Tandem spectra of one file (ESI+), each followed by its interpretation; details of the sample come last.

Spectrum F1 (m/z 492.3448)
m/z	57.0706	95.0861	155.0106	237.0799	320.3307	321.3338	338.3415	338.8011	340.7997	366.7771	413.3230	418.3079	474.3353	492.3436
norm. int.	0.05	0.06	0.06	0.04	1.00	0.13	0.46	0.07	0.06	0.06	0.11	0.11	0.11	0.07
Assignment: Precursor loses H2O to 474.3353. Composition C25H51NO6P+; not identified further. Retention 39.7 min.

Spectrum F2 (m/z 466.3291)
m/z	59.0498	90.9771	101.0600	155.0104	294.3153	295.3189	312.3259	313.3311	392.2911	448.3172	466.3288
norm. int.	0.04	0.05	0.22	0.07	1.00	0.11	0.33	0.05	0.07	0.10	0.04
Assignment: Composition C23H49NO6P+; not identified further. Retention 39.8 min.

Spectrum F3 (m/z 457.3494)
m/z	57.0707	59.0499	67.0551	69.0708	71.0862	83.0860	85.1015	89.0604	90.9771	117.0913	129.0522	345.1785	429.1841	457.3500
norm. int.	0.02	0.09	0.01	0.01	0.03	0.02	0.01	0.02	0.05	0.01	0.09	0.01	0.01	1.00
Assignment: By mass alone: 117.0913 C6H13O2+, 89.0604 C4H9O2+, 85.1015 C6H13+, 83.0860 C6H11+, 71.0862 C5H11+. Commonly read as 89.0604 (polyethylene glycol unit), though other structures fit. Retention 39.8 min.

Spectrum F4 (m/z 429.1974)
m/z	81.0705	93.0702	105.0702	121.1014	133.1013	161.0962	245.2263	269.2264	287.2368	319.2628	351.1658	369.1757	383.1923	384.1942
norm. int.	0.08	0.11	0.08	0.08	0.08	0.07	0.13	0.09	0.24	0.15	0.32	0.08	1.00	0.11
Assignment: Precursor loses CH2O2 to 383.1923. By mass alone: 161.0962 C11H13O+, 133.1013 C10H13+, 121.1014 C9H13+, 105.0702 C8H9+, 93.0702 C7H9+, 81.0705 C6H9+. Formula candidates: C17H33O12+ 0.34. Retention 39.8 min.

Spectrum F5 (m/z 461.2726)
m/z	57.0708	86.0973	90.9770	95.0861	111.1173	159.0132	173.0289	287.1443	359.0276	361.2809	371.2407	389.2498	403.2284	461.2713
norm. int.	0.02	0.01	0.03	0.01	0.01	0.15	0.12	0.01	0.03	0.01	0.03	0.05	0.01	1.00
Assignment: Best ion formula, uncertain: C21H42NaO9+. The call may need more than this one scan. Retention 39.8 min.
Chance of each structure for C21H42O9 [M+Na]+: CC(O)COC(C)COC(C)COC(C)COC(C)COC(C)COC(C)C(=O)O (in silico) (0.05); CC(O)COC(C)COC(C)COC(C)COC(C)COC(C)COCCC(=O)O (0.03); CC(=O)COC(C)COC(CO)COC(C)COC(C)COC(C)COC(C)CO (in silico) (0.03); something else (0.89)

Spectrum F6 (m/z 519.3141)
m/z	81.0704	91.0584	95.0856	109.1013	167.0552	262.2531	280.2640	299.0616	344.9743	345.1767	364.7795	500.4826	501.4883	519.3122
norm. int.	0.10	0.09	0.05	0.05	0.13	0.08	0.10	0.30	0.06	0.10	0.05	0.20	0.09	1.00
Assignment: Reads as siloxane background ion. This scan alone may not settle the call. Retention 39.8 min.

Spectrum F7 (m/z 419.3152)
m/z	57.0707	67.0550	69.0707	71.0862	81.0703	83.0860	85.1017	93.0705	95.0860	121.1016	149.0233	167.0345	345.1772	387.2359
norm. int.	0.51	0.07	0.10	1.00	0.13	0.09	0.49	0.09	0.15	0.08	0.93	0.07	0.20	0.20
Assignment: [M+H]+ of C26H42O4; a weak lead is Diisononyl phthalate, CC(C)CCCCCCOC(=O)c1ccccc1C(=O)OCCCCCCC(C)C or something close to it. Retention 39.8 min.
Chance of each structure for C26H42O4 [M+H]+: Diisononyl phthalate, CC(C)CCCCCCOC(=O)c1ccccc1C(=O)OCCCCCCC(C)C (0.31); Dinonyl phthalate, CCCCCCCCCOC(=O)c1ccccc1C(=O)OCCCCCCCCC (0.05); Bis(3,5,5-trimethylhexyl) phthalate, CC(CCOC(=O)c1ccccc1C(=O)OCCC(C)CC(C)(C)C)CC(C)(C)C (0.05); Maxacalcitol, C=C1C(=CC=C2CCCC3(C)C2CCC3C(C)OCCC(C)(C)O)CC(O)CC1O (0.04); something else (0.55)

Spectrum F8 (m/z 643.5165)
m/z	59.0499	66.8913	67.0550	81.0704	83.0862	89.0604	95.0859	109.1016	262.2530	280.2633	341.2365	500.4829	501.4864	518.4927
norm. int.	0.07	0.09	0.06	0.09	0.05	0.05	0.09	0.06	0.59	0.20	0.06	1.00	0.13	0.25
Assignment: [M+H]+ of C36H71N2O5P; a weak lead is CCCCCCCCCC=CCCC=CC(O)C(COP(=O)(O)CCN)NC(=O)CCCCCCCCCCCCCCC or something close to it. Likely class: Sphingolipids. Retention 39.8 min.
Chance of each structure for C36H71N2O5P [M+H]+: CCCCCCCCCC=CCCC=CC(O)C(COP(=O)(O)CCN)NC(=O)CCCCCCCCCCCCCCC (0.38); something else (0.62)

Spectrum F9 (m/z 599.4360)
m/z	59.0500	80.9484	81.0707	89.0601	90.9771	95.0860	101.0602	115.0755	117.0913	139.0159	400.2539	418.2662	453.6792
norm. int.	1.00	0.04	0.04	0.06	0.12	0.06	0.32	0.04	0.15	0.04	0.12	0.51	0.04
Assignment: [M+H]+ of C30H62O11; a weak lead is CC(O)COC(C)COC(C)COC(C)COC(C)COCC(C)OCC(C)OCC(C)OCC(C)OCC(C)O or something close to it. Likely class: Organooxygen compounds. Retention 39.8 min.
Chance of each structure for C30H62O11 [M+H]+: PPG (10), CC(O)COC(C)COC(C)COC(C)COC(C)COC(C)COC(C)COC(C)COC(C)COC(C)CO (0.30); CC(O)COC(C)COC(C)COC(C)COC(C)COCC(C)OCC(C)OCC(C)OCC(C)OCC(C)O (0.13); something else (0.57)

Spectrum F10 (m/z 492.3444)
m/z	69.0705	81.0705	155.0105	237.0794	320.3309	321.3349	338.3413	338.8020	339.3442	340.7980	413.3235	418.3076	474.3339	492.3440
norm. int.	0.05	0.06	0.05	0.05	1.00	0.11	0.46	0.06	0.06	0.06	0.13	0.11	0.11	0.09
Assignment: Composition C25H51NO6P+; not identified further. Retention 39.8 min.

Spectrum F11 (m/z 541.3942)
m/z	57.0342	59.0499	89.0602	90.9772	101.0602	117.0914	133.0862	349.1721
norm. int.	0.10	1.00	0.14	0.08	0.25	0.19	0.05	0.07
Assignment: Tentatively PPG (9), CC(O)COC(C)COC(C)COC(C)COC(C)COC(C)COC(C)COC(C)COC(C)CO (C27H56O10, [M+H]+). Likely class: Organooxygen compounds. Retention 39.8 min.
Chance of each structure for C27H56O10 [M+H]+: PPG (9), CC(O)COC(C)COC(C)COC(C)COC(C)COC(C)COC(C)COC(C)COC(C)CO (0.62); something else (0.38)

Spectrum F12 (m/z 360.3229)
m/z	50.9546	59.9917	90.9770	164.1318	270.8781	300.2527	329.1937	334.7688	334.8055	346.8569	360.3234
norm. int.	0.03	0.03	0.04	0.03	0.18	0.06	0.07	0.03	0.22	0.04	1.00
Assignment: Composition C22H43NNaO+; not identified further. Another ion of the same compound would help confirm this. Retention 39.8 min.

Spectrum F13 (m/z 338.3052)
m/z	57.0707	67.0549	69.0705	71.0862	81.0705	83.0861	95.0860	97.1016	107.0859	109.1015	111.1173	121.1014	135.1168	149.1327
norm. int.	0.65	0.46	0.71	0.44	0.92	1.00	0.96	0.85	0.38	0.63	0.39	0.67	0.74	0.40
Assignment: Ion C21H40NO2+, likely [M+H]+ of C21H39NO2; structure open. Retention 39.8 min.

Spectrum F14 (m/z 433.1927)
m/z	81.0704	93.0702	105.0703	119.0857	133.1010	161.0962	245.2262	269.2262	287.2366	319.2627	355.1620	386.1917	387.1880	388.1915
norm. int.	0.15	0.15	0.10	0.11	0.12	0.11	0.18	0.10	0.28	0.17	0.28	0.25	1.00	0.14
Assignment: Precursor loses CH2O2 to 387.1880. By mass alone: 161.0962 C11H13O+, 119.0857 C9H11+, 105.0703 C8H9+, 93.0702 C7H9+, 81.0704 C6H9+. Retention 39.8 min.

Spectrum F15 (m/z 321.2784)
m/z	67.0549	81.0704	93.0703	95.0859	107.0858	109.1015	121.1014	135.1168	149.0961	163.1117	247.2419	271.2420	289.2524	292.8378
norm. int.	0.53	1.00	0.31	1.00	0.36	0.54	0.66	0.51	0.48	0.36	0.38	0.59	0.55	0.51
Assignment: Precursor loses CH4O to 289.2524. Ion C21H37O2+, likely [M+H]+ of C21H36O2; structure open. Retention 39.7 min.

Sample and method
Source: Bathymodiolus gladius
Instrument: Q Exactive
Preparation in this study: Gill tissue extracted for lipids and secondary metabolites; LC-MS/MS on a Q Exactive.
Sample metadata: material: gill tissue
Project: Bathymodiolus comp
